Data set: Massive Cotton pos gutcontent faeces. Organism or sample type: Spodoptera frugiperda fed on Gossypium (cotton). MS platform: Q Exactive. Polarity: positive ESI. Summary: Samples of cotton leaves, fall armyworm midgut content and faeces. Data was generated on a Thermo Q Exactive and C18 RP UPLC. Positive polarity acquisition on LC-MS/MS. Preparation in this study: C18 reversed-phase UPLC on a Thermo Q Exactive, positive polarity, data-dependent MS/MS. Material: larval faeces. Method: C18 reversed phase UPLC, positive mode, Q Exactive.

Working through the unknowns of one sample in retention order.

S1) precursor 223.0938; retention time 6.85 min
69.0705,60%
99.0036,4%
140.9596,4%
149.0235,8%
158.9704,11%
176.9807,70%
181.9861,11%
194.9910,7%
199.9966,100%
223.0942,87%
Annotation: Tentative composition C10H16NaO4+. Much of the strong signal is not assigned to this ion.

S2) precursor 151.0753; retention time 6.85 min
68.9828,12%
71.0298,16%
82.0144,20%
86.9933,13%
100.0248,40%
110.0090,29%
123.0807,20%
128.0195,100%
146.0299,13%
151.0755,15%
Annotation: Tentative composition C9H11O2+. Much of the strong signal is not assigned to this ion.

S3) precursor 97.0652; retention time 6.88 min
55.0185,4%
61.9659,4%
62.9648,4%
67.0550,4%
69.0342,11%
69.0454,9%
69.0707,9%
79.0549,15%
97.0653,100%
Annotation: C6H9O+; most likely C6H8O as [M+H]+. No structure assigned. Estimated probability 0.82.
Candidates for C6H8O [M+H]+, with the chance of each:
  2-cyclohexen-1-one, O=C1C=CCCC1 (0.16)
  3-methyl-2-cyclopenten-1-one, CC1=CC(=O)CC1 (0.11)
  CC1=CCCC1=O (0.06)
  something else (0.67)
Assigned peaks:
  55.0185 = C3H3O+ (C3H6 lost)
  67.0550 = C5H7+ (CH2O lost)
  69.0342 = C4H5O+ (C2H4 lost)
  69.0707 = C5H9+ (CO lost)
  79.0549 = C6H7+ (H2O lost)
  97.0653 = C6H9O+ precursor

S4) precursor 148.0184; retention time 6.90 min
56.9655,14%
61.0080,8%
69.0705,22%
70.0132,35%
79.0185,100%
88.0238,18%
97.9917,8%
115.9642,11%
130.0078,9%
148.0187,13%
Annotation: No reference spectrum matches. No confident formula.

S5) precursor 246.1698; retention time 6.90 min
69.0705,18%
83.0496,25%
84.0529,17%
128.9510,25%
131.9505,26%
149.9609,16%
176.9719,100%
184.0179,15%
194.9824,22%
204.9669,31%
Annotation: Tentative composition C12H24NO4+. Much of the strong signal is not assigned to this ion.

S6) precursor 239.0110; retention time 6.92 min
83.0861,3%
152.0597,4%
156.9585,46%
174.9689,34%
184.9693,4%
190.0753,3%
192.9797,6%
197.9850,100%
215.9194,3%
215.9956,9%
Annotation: Likely inorganic or metal-containing ion. Estimated probability 0.80.

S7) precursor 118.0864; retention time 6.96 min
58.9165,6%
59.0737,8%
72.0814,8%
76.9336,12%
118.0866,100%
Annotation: Composition C5H12NO2+; not identified further.

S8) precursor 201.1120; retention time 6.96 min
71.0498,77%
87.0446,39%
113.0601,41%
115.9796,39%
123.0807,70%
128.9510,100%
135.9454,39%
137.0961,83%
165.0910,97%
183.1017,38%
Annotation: Composition C10H17O4+; not identified further. Estimated probability 0.99.
Assigned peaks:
  71.0498 = C4H7O+
  87.0446 = C4H7O2+
  113.0601 = C6H9O2+ (C4H8O2 lost)
  123.0807 = C8H11O+ (C2H6O3 lost)
  137.0961 = C9H13O+ (CH2O2 + H2O lost)
  165.0910 = C10H13O2+ (2 H2O lost)
  183.1017 = C10H15O3+ (H2O lost)
